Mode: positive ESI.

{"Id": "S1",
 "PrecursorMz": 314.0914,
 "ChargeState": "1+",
 "peaks": {"314.092": [130, "precursor"], "296.081": 36, "164.057": [50, "C6H6N5O+"], "143.017": 20, "137.046": [60, "C5H5N4O+"], "136.062": [1000, "C5H6N5+ protonated adenine"], "97.029": [431, "C5H5O2+"]}}
Annotation: Likely 5'-Deoxy-5'-(methylsulfinyl)adenosine, C[S+]([O-])CC1OC(n2cnc3c(N)ncnc32)C(O)C1O (C11H15N5O4S, [M+H]+). Class: 5'-deoxyribonucleosides. Retention time: 36 s.
Structure candidates for C11H15N5O4S [M+H]+, most likely first: 0.72 5'-Deoxy-5'-(methylsulfinyl)adenosine, C[S+]([O-])CC1OC(n2cnc3c(N)ncnc32)C(O)C1O | 0.28 something else

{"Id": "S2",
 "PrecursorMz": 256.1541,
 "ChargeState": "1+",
 "peaks": {"256.155": [195, "precursor"], "214.144": [223, "C11H20NO3+"], "209.055": 133, "200.079": 197, "196.134": [647, "C11H18NO2+"], "182.045": 360, "181.060": 171, "165.028": 144, "164.034": 125, "159.079": 101, "154.123": [1000, "C9H16NO+"], "138.028": 107, "137.096": [417, "C9H13O+"], "127.013": 495, "109.102": [296, "C8H13+"], "109.065": [414, "C7H9O+"], "102.092": [238, "C5H12NO+"], "95.086": [106, "C7H11+"], "91.055": [175, "C7H7+"], "88.081": 104, "88.076": [489, "C4H10NO+"], "81.071": [281, "C6H9+"], "74.061": [133, "C3H8NO+"], "72.081": [95, "C4H10N+"], "71.086": [191, "C5H11+"], "69.071": [164, "C5H9+"], "67.055": [159, "C5H7+"], "57.071": [452, "C4H9+"], "55.055": [139, "C4H7+"]}}
Annotation: Best ion formula, uncertain: C13H22NO4+. Retention time: 149 s.

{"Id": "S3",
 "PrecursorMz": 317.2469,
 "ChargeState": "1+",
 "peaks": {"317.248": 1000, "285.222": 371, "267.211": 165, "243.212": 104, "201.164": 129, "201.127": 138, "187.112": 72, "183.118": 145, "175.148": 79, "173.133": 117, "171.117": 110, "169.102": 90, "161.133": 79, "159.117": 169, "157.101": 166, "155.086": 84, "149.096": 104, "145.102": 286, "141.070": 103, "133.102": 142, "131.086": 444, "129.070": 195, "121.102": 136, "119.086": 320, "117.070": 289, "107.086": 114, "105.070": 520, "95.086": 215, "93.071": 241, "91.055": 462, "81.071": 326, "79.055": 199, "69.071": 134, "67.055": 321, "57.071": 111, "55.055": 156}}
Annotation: Mass differences fit CH4O to 285.222. Fragments with one fitting formula: 173.133 C13H17+, 171.117 C13H15+, 161.133 C12H17+, 159.117 C12H15+, 157.101 C12H13+, 145.102 C11H13+, 133.102 C10H13+, 131.086 C10H11+, 129.070 C10H9+, 121.102 C9H13+, 119.086 C9H11+, 117.070 C9H9+, 107.086 C8H11+, 105.070 C8H9+, 95.086 C7H11+, 93.071 C7H9+, 91.055 C7H7+, 81.071 C6H9+, 79.055 C6H7+, 69.071 C5H9+, 67.055 C5H7+, 57.071 C4H9+, 55.055 C4H7+. Commonly read as 91.055 (benzyl or tropylium), though other structures fit. Retention time: 193 s.

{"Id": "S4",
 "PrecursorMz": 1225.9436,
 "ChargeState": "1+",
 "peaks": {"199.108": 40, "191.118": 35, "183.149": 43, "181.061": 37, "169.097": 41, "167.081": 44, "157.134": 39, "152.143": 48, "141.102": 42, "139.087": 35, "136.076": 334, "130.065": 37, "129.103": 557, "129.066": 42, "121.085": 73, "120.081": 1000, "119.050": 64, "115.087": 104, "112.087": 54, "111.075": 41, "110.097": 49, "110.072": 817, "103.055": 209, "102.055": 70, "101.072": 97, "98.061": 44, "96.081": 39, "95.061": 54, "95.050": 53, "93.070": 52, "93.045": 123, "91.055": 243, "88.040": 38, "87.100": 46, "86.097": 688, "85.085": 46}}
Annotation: Fragments with one fitting formula: 136.076 C8H10NO+, 129.103 C6H13N2O+, 120.081 C8H10N+, 115.087 C5H11N2O+, 112.087 C5H10N3+, 110.072 C5H8N3+, 103.055 C8H7+, 102.055 C4H8NO2+, 101.072 C4H9N2O+, 95.061 C5H7N2+, 95.050 C6H7O+, 93.070 C7H9+, 93.045 C5H5N2+, 91.055 C7H7+, 86.097 C5H12N+. Commonly read as 136.076 (tyrosine immonium), 120.081 (phenylalanine immonium), 110.072 (histidine immonium), though other structures fit. Retention time: 361 s.

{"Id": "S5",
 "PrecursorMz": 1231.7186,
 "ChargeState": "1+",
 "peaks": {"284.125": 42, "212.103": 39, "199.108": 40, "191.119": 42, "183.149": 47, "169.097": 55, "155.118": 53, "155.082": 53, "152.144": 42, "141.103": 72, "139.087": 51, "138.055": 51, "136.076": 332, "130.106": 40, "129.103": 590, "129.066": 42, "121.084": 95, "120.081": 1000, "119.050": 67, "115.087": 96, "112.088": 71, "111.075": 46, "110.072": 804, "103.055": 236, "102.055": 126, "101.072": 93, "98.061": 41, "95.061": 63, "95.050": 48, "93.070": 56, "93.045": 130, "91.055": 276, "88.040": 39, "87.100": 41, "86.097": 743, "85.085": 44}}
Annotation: Fragments with one fitting formula: 155.118 C8H15N2O+, 155.082 C7H11N2O2+, 139.087 C7H11N2O+, 136.076 C8H10NO+, 120.081 C8H10N+, 115.087 C5H11N2O+, 112.088 C5H10N3+, 110.072 C5H8N3+, 103.055 C8H7+, 102.055 C4H8NO2+, 101.072 C4H9N2O+, 95.061 C5H7N2+, 93.070 C7H9+, 93.045 C5H5N2+, 91.055 C7H7+, 86.097 C5H12N+. Commonly read as 136.076 (tyrosine immonium), 120.081 (phenylalanine immonium), 110.072 (histidine immonium), though other structures fit. Retention time: 362 s.

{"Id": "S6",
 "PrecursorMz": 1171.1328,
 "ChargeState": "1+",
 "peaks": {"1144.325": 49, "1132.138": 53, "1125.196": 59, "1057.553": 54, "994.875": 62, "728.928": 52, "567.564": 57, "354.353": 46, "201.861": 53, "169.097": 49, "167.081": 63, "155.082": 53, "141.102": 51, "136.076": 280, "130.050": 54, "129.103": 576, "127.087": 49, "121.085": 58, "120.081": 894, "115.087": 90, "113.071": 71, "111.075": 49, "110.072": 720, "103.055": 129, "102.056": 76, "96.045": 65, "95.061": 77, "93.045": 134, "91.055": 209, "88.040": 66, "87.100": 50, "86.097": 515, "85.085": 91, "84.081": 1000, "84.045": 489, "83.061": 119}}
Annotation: Fragments with one fitting formula: 130.050 C5H8NO3+, 120.081 C8H10N+, 115.087 C5H11N2O+, 113.071 C5H9N2O+, 110.072 C5H8N3+, 103.055 C8H7+, 102.056 C4H8NO2+, 96.045 C5H6NO+, 95.061 C5H7N2+, 93.045 C5H5N2+, 91.055 C7H7+, 88.040 C3H6NO2+, 86.097 C5H12N+, 84.081 C5H10N+, 84.045 C4H6NO+, 83.061 C4H7N2+. Commonly read as 120.081 (phenylalanine immonium), 110.072 (histidine immonium), 91.055 (benzyl or tropylium), though other structures fit. Retention time: 364 s.

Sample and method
Sample origin: Mus musculus
Acquired on: Q Exactive Plus
Material: lung tissue
Treatment: uninfected control
Method: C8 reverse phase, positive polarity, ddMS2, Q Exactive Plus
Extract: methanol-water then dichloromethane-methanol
Health: healthy
Latitude and longitude as deposited: 35.19 N, 97.44 W
Study: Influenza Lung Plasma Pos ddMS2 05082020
